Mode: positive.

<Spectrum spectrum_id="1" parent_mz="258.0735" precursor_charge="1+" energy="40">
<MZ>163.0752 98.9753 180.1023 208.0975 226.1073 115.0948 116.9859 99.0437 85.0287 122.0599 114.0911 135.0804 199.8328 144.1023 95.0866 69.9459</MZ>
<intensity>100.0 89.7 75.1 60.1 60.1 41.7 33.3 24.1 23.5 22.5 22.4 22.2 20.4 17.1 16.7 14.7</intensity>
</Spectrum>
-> By mass alone: 144.1023 C7H14NO2+, 135.0804 C9H11O+, 122.0599 C7H8NO+, 85.0287 C4H5O2+. RT 474 s.

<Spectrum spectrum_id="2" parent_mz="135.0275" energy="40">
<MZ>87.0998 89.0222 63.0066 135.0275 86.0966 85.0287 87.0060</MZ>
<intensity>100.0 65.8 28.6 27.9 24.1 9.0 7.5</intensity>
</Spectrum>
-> Precursor loses CH2O2 to 89.0222. By mass alone: 85.0287 C4H5O2+. The spectrum may be mixed. RT 488 s.

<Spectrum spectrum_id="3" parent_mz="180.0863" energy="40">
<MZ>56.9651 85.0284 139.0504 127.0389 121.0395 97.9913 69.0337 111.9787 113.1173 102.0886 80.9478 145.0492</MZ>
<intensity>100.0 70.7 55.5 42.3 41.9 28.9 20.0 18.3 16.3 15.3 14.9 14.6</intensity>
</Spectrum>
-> Ion formula probably C6H14NO5+. Some main peaks are unassigned, so the spectrum may be mixed. RT 500 s.

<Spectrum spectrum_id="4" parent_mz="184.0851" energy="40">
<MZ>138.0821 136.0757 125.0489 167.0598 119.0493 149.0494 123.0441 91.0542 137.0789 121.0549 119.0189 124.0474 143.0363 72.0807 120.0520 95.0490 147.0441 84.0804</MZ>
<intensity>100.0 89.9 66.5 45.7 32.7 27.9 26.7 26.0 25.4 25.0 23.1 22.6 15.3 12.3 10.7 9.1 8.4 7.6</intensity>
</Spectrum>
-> By mass alone: 136.0757 C8H10NO+, 123.0441 C7H7O2+, 91.0542 C7H7+, 72.0807 C4H10N+. Possible markers: 136.0757 (tyrosine immonium), 91.0542 (benzyl or tropylium). The spectrum may be mixed. RT 506 s.

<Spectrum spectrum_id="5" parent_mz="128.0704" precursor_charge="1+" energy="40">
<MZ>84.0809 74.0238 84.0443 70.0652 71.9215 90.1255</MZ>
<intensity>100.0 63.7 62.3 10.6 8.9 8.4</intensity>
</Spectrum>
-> Ion formula probably C6H10NO2+. RT 506 s.
Peaks:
- 70.0652: C4H8N+
- 74.0238: C2H4NO2+
- 84.0443: C4H6NO+
- 84.0809: C5H10N+

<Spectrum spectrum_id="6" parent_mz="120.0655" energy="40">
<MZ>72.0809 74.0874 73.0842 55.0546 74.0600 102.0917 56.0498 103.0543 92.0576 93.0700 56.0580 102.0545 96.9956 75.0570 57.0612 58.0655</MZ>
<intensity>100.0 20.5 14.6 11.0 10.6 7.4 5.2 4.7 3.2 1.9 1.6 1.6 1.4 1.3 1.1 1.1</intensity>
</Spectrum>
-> Likely formula C4H9NO3 ([M+H]+, ion C4H10NO3+). The spectrum may be mixed. RT 511 s.

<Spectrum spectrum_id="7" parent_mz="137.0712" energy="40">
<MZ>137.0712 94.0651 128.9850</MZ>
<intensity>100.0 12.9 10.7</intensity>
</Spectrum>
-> Ion formula probably C7H9N2O+. This scan alone may not settle the call. The spectrum may be mixed. RT 523 s.
Peaks:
- 94.0651: C6H8N+
- 137.0712: precursor

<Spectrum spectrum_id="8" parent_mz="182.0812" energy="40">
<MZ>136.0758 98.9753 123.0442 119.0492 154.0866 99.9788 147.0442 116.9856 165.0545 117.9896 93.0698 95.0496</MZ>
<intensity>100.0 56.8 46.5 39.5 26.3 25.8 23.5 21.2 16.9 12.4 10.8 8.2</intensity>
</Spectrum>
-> Tentatively Tyrosine, NC(Cc1ccc(O)cc1)C(=O)O (C9H11NO3, [M+H]+). Likely class: Carboxylic acids and derivatives. The spectrum may be mixed. RT 548 s.
Chance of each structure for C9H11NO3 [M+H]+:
- Tyrosine, NC(Cc1ccc(O)cc1)C(=O)O: 57%
- not listed: 43%
Peaks:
- 93.0698: C7H9+
- 95.0496: C6H7O+
- 119.0492: C8H7O+
- 123.0442: C7H7O2+
- 136.0758: C8H10NO+
- 147.0442: C9H7O2+
- 154.0866: C8H12NO2+
- 165.0545: C9H9O3+

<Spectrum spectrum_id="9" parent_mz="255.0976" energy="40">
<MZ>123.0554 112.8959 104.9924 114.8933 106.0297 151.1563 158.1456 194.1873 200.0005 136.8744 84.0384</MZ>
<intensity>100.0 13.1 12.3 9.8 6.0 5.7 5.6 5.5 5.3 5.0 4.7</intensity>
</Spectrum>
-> Precursor loses C5H8O4 to 123.0554. By mass alone: 123.0554 C6H7N2O+. RT 550 s.

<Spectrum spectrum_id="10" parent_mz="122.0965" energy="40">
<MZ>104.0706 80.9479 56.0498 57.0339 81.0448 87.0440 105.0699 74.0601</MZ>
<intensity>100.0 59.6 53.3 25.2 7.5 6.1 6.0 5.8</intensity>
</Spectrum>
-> The ion is C8H12N+. Some main peaks are unassigned, so the spectrum may be mixed. The spectrum may be mixed. RT 552 s.

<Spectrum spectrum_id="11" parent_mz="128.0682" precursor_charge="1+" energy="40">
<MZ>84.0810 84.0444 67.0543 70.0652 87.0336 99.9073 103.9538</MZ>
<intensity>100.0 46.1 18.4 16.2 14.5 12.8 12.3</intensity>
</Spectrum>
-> By mass alone: 84.0444 C4H6NO+. Possible markers: 84.0444 (glutamate or glutamine fragment). RT 553 s.

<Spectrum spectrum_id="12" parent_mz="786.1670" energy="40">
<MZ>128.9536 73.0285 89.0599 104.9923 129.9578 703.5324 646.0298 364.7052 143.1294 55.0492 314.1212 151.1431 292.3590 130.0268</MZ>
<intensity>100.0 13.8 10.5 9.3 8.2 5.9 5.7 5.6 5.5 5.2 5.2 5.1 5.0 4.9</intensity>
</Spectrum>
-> By mass alone: 143.1294 C6H15N4+, 89.0599 C4H9O2+, 73.0285 C3H5O2+. RT 568 s.

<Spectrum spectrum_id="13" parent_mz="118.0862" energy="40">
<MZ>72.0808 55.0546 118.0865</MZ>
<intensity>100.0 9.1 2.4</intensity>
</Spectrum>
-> The ion is C5H12NO2+. Likely class: Carboxylic acids and derivatives. RT 592 s.
Peaks:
- 55.0546: C4H7+
- 72.0808: C4H10N+
- 118.0865: precursor

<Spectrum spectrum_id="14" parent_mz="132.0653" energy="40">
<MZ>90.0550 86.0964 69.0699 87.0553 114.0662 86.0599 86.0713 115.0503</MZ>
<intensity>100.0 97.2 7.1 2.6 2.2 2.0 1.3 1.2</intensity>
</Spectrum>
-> Likely formula C5H9NO3 ([M+H]+, ion C5H10NO3+). Likely class: Carboxylic acids and derivatives. The spectrum may be mixed. RT 593 s.
Chance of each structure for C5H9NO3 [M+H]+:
- N-acetylalanine, CC(=O)NC(C)C(=O)O: 44%
- 4-hydroxyproline, O=C(O)C1CC(O)CN1: 5%
- N-Acetyl-beta-alanine, CC(=O)NCCC(=O)O: 3%
- not listed: 48%
Peaks:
- 90.0550: C3H8NO2+

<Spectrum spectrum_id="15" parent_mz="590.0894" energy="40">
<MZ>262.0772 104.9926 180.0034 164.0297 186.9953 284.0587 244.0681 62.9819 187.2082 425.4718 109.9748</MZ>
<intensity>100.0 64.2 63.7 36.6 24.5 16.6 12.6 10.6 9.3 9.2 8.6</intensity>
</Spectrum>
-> Ion formula probably C16H26N5O15P2+. RT 596 s.
Chance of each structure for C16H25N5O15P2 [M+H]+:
- GDP-L-fucose, CC1OC(OP(=O)(O)OP(=O)(O)OCC2OC(n3cnc4c(=O)[nH]c(N)nc43)C(O)C2O)C(O)C(O)C1O: 17%
- not listed: 83%
Peaks:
- 164.0297: C3H6N3O5+
- 244.0681: C7H10N5O5+
- 262.0772: C6H16NO10+

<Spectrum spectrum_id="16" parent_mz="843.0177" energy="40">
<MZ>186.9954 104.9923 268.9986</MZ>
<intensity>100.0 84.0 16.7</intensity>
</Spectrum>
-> Reads as salt cluster ion (C20H30O20Na11+). RT 609 s.

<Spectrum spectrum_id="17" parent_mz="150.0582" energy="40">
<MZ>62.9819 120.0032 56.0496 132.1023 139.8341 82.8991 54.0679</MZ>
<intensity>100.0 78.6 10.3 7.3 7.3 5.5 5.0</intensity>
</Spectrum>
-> The ion is C5H12NO2S+. This scan alone may not settle the call. Some main peaks are unassigned, so the spectrum may be mixed. The spectrum may be mixed. RT 632 s.

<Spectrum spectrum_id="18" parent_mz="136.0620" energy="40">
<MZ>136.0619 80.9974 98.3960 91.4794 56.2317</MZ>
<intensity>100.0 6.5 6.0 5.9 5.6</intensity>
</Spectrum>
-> Ion formula probably C5H6N5+. This scan alone may not settle the call. RT 638 s.

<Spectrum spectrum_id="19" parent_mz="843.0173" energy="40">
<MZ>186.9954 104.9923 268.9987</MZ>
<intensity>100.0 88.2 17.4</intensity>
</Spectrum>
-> Reads as salt cluster ion (C20H30O20Na11+). RT 654 s.

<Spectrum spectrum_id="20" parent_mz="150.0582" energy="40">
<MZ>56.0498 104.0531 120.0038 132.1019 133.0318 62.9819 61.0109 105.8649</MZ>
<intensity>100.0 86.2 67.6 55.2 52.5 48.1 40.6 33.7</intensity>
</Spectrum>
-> Tentatively Methionine, CSCCC(N)C(=O)O (C5H11NO2S, [M+H]+). Likely class: Carboxylic acids and derivatives. RT 689 s.
Chance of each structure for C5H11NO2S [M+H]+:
- Methionine, CSCCC(N)C(=O)O: 64%
- not listed: 36%
Peaks:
- 56.0498: C3H6N+
- 61.0109: C2H5S+
- 104.0531: C4H10NS+
- 133.0318: C5H9O2S+

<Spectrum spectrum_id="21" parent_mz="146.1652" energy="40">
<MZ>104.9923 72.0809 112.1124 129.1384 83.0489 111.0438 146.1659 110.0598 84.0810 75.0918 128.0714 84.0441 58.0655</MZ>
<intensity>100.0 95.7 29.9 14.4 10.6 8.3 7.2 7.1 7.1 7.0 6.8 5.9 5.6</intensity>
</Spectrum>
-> [M+H]+ of C7H19N3: spermidine, NCCCCNCCCN. Some main peaks are unassigned, so the spectrum may be mixed. The spectrum may be mixed. RT 723 s.

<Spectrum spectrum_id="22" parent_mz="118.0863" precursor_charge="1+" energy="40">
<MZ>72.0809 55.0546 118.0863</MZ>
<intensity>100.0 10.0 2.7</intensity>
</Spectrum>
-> The ion is C5H12NO2+. Likely class: Carboxylic acids and derivatives. RT 731 s.
Peaks:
- 55.0546: C4H7+
- 72.0809: C4H10N+
- 118.0863: precursor

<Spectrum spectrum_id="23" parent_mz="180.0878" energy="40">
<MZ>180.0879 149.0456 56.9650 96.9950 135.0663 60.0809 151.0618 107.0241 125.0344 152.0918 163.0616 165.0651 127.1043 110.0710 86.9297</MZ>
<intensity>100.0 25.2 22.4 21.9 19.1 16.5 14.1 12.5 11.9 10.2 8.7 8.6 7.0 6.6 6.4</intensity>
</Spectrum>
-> Likely formula C7H9N5O ([M+H]+, ion C7H10N5O+). RT 756 s.

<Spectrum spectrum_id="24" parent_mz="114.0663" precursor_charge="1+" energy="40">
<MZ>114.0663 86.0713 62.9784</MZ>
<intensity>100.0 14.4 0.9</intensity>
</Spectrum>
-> Tentatively Creatinine, CN1CC(=O)NC1=N (C4H7N3O, [M+H]+). This scan alone may not settle the call. RT 774 s.
Chance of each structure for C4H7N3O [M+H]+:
- Creatinine, CN1CC(=O)NC1=N: 64%
- not listed: 36%
Peaks:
- 86.0713: C3H8N3+
- 114.0663: precursor

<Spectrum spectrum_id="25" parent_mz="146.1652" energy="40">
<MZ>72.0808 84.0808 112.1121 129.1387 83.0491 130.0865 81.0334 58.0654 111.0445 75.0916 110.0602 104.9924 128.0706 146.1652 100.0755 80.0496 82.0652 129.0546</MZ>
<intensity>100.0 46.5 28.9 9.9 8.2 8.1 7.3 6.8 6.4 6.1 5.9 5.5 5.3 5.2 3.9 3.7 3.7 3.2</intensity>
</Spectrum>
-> Tentatively spermidine, NCCCCNCCCN (C7H19N3, [M+H]+). Likely class: Organonitrogen compounds. This scan alone may not settle the call. The spectrum may be mixed. RT 896 s.
Chance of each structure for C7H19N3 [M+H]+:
- spermidine, NCCCCNCCCN: 63%
- not listed: 37%
Peaks:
- 58.0654: C3H8N+
- 72.0808: C4H10N+
- 75.0916: C3H11N2+
- 129.1387: C7H17N2+
- 146.1652: precursor

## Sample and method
Organism or sample type: Mus musculus
Mass spectrometer: Thermo Q Exactive Plus Orbitrap
This injection: genotype: ApoE knockout; material: bone marrow-derived macrophages; treatment: untreated
Project: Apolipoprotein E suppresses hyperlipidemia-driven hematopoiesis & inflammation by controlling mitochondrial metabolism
